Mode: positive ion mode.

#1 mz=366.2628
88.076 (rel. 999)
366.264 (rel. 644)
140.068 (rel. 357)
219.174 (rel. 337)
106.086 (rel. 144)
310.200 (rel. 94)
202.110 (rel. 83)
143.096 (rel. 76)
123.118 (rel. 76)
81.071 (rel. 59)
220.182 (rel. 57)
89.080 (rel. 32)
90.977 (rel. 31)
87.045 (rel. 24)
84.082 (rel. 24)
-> Low-mass fragments fit 106.086 C4H12NO2+, 88.076 C4H10NO+, 81.071 C6H9+. No confident formula. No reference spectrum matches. Elutes at 278 s.

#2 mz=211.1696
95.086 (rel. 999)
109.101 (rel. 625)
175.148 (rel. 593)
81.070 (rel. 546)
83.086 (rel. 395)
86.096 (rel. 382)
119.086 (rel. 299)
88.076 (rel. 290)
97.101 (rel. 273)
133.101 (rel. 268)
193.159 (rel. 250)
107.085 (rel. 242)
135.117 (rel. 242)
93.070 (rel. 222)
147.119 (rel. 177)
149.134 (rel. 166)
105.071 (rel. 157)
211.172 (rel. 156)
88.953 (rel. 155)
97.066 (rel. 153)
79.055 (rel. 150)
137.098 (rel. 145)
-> Precursor loses H2O to 193.159, 2 H2O to 175.148. Low-mass fragments fit 109.101 C8H13+, 107.085 C8H11+, 97.101 C7H13+, 97.066 C6H9O+, 95.086 C7H11+, 93.070 C7H9+, 83.086 C6H11+, 81.070 C6H9+, 79.055 C6H7+. No confident formula. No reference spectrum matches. Elutes at 279 s.

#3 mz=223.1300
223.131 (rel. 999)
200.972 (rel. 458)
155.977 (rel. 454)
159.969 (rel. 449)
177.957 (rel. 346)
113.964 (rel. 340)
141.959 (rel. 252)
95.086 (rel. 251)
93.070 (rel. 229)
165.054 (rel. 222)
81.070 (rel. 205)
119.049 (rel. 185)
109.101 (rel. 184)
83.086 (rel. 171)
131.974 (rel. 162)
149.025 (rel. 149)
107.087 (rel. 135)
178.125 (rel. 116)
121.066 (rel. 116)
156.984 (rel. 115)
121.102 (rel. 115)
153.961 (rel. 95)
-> Composition C11H20NaO3+; not identified further. This ion alone may not settle the call. Some main peaks are unassigned, so the spectrum may be mixed. Elutes at 280 s.

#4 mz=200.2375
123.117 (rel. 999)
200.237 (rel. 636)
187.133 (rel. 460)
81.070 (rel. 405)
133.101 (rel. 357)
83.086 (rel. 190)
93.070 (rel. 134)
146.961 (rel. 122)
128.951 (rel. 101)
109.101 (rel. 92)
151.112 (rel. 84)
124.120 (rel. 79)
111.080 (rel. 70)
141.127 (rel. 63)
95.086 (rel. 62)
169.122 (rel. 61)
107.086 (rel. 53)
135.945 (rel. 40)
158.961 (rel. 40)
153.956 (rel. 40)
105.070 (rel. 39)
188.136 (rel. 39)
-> Best ion formula, uncertain: C13H30N+. Some main peaks are unassigned, so the spectrum may be mixed. Elutes at 280 s.

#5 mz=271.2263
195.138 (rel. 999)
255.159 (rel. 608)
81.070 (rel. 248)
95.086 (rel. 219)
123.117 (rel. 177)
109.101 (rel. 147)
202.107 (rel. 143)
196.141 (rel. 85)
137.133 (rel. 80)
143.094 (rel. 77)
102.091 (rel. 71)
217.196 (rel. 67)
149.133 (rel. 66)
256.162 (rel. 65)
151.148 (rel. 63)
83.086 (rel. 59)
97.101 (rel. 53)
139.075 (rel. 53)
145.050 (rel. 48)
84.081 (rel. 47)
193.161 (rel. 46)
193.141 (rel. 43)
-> Best ion formula, uncertain: C16H31O3+. This scan alone may not settle the call. Some main peaks are unassigned, so the spectrum may be mixed. Elutes at 281 s.

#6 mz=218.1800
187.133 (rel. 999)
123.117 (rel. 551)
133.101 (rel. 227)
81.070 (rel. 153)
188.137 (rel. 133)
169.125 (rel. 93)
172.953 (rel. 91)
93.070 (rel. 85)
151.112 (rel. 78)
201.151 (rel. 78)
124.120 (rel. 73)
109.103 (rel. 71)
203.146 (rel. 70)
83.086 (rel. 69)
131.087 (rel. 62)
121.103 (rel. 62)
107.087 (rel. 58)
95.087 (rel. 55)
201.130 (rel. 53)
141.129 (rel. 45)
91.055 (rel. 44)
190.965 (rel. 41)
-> No confident formula. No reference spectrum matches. Elutes at 281 s.

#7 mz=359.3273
240.232 (rel. 999) = C15H30NO+
241.236 (rel. 191)
359.327 (rel. 104) = C20H43N2O3+ precursor
120.102 (rel. 33)
183.174 (rel. 30)
95.086 (rel. 28)
109.101 (rel. 25)
-> Likely CCCCCCCCCCCC(=O)NCCC[N+](C)(C)CC(O)CO or a close isomer (C20H43N2O3, [M]+). (p = 0.74). Elutes at 282 s.
Structure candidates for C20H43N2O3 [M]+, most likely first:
CCCCCCCCCCCC(=O)NCCC[N+](C)(C)CC(O)CO: 0.74
something else: 0.26

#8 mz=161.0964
161.096 (rel. 999) = C11H13O+ precursor
143.086 (rel. 318) = C11H11+
105.034 (rel. 243) = C7H5O+
105.070 (rel. 147) = C8H9+
139.982 (rel. 118)
91.054 (rel. 108) = C7H7+
133.065 (rel. 65) = C9H9O+
128.062 (rel. 59) = C10H8+•
144.089 (rel. 48)
116.966 (rel. 48)
119.085 (rel. 40) = C9H11+
117.071 (rel. 23)
84.961 (rel. 22)
133.103 (rel. 20)
138.987 (rel. 18)
145.066 (rel. 18)
137.989 (rel. 16)
106.074 (rel. 13)
131.087 (rel. 9)
121.065 (rel. 7)
121.102 (rel. 7)
118.087 (rel. 7)
-> C11H13O+; most likely C11H12O as [M+H]+. No structure assigned. (p = 0.75). Elutes at 282 s.

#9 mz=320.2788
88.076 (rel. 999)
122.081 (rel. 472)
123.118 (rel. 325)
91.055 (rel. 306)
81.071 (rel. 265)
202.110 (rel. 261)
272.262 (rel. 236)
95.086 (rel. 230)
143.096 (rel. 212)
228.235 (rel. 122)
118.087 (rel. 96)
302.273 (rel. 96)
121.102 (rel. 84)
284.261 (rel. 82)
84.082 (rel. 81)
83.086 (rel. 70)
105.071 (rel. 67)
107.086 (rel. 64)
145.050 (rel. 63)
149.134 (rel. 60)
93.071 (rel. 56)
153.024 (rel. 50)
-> Low-mass fragments fit 122.081 C4H12NO3+, 107.086 C8H11+, 105.071 C8H9+, 95.086 C7H11+, 91.055 C7H7+, 88.076 C4H10NO+, 84.082 C5H10N+, 83.086 C6H11+, 81.071 C6H9+. No confident formula. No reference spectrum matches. Elutes at 283 s.

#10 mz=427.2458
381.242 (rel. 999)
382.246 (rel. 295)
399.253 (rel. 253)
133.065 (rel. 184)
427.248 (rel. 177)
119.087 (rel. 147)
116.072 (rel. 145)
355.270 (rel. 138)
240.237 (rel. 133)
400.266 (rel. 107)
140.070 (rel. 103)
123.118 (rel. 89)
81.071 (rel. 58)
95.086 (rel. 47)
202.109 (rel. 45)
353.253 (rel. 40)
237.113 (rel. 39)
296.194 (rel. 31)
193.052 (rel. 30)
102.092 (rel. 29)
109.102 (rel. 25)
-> Precursor loses CO to 399.253. Low-mass fragments fit 81.071 C6H9+. No confident formula. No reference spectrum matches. Elutes at 284 s.

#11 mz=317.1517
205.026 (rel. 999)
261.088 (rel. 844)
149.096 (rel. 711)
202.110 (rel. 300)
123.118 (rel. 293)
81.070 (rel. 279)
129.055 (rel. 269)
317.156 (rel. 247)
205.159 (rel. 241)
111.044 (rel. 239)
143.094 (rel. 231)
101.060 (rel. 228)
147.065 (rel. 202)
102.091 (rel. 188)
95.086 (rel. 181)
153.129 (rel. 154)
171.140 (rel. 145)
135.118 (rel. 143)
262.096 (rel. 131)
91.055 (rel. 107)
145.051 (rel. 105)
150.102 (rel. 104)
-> Precursor loses C4H8 to 261.088. Low-mass fragments fit 149.096 C10H13O+, 111.044 C6H7O2+, 102.091 C5H12NO+, 95.086 C7H11+, 91.055 C7H7+, 81.070 C6H9+. No confident formula. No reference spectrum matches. Elutes at 285 s.

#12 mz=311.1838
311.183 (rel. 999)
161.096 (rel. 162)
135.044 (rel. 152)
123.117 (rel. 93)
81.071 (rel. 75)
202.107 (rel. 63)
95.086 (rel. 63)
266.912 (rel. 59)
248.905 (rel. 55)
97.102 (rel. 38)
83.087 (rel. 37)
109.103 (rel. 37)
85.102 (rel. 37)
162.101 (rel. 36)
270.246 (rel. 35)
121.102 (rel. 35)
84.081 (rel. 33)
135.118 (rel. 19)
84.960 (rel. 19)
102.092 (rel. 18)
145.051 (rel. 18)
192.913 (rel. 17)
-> Low-mass fragments fit 102.092 C5H12NO+, 95.086 C7H11+, 85.102 C6H13+, 84.081 C5H10N+. No confident formula. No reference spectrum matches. Elutes at 285 s.

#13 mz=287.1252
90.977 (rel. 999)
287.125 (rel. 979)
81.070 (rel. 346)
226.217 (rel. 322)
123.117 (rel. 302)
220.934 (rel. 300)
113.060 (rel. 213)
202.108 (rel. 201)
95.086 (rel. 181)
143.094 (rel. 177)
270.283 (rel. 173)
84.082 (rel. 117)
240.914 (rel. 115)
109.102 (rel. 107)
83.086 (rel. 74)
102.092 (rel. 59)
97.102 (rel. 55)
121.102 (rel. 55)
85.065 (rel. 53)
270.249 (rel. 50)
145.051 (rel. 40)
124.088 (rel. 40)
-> Low-mass fragments fit 102.092 C5H12NO+, 97.102 C7H13+, 95.086 C7H11+, 85.065 C5H9O+, 83.086 C6H11+, 81.070 C6H9+. No confident formula. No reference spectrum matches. Elutes at 286 s.

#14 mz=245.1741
124.087 (rel. 999)
163.148 (rel. 481) = C12H19+
133.065 (rel. 473) = C9H9O+
245.174 (rel. 369) = C13H25O4+ precursor
181.159 (rel. 291) = C12H21O+
83.086 (rel. 267) = C6H11+
97.101 (rel. 255) = C7H13+
81.070 (rel. 253) = C6H9+
107.086 (rel. 252) = C8H11+
95.086 (rel. 202) = C7H11+
97.065 (rel. 200) = C6H9O+
79.054 (rel. 170) = C6H7+
121.101 (rel. 152)
135.118 (rel. 118)
164.154 (rel. 102)
173.135 (rel. 102)
111.082 (rel. 91)
125.097 (rel. 91)
109.102 (rel. 90)
93.071 (rel. 83) = C7H9+
120.082 (rel. 80)
84.090 (rel. 42)
-> C13H25O4+; most likely C13H24O4 as [M+H]+. No structure assigned. (p = 0.95). Elutes at 286 s.
Structure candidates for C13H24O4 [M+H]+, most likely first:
Brassylic acid, O=C(O)CCCCCCCCCCCC(=O)O: 0.11
something else: 0.89

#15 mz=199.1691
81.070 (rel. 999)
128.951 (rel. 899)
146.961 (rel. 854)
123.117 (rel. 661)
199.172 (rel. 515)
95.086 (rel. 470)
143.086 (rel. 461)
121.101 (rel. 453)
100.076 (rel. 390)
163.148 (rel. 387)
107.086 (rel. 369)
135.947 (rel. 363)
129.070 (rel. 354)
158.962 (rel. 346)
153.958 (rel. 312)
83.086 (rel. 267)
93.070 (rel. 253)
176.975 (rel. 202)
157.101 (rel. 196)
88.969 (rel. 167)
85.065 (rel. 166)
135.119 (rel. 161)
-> Precursor loses 2 H2O to 163.148. Low-mass fragments fit 95.086 C7H11+, 85.065 C5H9O+, 83.086 C6H11+, 81.070 C6H9+. No confident formula. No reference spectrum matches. Elutes at 287 s.

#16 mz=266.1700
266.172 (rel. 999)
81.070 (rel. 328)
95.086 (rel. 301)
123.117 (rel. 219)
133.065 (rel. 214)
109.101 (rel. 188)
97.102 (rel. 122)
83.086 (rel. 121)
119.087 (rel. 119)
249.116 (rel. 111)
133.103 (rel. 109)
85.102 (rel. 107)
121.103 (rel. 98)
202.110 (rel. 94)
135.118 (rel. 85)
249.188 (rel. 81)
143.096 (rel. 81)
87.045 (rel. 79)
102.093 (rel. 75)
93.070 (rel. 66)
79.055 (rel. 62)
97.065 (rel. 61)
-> Low-mass fragments fit 109.101 C8H13+, 95.086 C7H11+, 93.070 C7H9+, 87.045 C4H7O2+, 85.102 C6H13+, 83.086 C6H11+, 81.070 C6H9+, 79.055 C6H7+. No confident formula. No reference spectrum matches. Elutes at 287 s.

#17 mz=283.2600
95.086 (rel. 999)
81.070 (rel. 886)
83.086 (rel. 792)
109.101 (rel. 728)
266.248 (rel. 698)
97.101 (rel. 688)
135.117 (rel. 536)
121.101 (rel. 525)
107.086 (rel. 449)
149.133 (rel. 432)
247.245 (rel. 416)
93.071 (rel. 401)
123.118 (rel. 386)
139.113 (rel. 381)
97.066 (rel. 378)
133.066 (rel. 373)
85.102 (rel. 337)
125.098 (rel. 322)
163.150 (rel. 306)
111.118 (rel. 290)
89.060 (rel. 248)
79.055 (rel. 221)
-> Low-mass fragments fit 83.086 C6H11+, 81.070 C6H9+, 79.055 C6H7+. No confident formula. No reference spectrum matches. Elutes at 288 s.

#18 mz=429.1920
119.086 (rel. 999) = C9H11+
133.065 (rel. 684) = C9H9O+
135.080 (rel. 233) = C9H11O+
221.117 (rel. 110) = C13H17O3+
85.029 (rel. 103) = C4H5O2+
395.250 (rel. 89)
107.087 (rel. 78)
134.070 (rel. 72)
120.090 (rel. 72)
147.067 (rel. 66)
129.056 (rel. 62)
83.050 (rel. 58) = C5H7O+
216.126 (rel. 52)
90.977 (rel. 51)
105.071 (rel. 47) = C8H9+
111.045 (rel. 31)
226.954 (rel. 26)
81.034 (rel. 25)
81.071 (rel. 24)
117.071 (rel. 24)
149.061 (rel. 22)
175.114 (rel. 22)
-> Best ion formula, uncertain: C24H29O7+. (p = 0.74). Elutes at 288 s.

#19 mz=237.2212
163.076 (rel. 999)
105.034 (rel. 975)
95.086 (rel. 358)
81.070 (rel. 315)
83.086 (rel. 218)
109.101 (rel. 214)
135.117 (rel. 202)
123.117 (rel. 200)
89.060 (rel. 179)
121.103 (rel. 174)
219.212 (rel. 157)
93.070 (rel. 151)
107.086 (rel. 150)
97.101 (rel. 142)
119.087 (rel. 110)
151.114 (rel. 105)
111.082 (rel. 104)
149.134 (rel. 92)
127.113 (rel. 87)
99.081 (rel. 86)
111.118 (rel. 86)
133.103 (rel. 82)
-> Composition C16H29O+; not identified further. Elutes at 289 s.

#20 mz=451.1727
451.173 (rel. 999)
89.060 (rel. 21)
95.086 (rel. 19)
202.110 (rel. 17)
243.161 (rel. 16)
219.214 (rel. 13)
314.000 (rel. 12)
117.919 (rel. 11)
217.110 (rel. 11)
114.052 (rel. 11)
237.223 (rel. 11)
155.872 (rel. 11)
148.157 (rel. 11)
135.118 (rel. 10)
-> Best ion formula, uncertain: C24H28NaO7+. This ion alone may not settle the call. Elutes at 289 s.

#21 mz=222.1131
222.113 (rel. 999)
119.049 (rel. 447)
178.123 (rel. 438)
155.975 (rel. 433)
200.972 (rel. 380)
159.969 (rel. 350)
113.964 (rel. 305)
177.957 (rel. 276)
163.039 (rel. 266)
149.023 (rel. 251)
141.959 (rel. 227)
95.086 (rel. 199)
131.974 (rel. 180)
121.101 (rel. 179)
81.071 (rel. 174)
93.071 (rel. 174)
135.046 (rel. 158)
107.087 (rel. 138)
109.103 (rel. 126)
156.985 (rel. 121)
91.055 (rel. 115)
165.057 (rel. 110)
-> Composition C12H16NO3+; not identified further. This scan alone may not settle the call. Elutes at 289 s.

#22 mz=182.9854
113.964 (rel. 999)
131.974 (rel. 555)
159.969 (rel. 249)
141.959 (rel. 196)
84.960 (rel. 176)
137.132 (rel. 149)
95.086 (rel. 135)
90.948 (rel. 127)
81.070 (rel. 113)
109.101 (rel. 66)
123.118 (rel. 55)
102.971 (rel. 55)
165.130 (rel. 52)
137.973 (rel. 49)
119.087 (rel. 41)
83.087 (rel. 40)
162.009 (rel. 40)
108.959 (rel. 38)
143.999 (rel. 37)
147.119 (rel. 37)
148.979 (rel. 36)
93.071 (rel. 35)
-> Reads as inorganic or metal-containing ion. (p = 0.80). Elutes at 289 s.

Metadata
The study covers: Homo sapiens, Propionibacterium acnes
MS platform: Q Exactive
Study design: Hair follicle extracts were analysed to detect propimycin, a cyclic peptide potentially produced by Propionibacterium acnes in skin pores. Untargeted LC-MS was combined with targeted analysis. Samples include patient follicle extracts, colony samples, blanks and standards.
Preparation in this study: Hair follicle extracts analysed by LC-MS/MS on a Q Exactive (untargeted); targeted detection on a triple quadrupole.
Sample metadata: material: hair follicle extract
Title: hair follicles propimycin detection
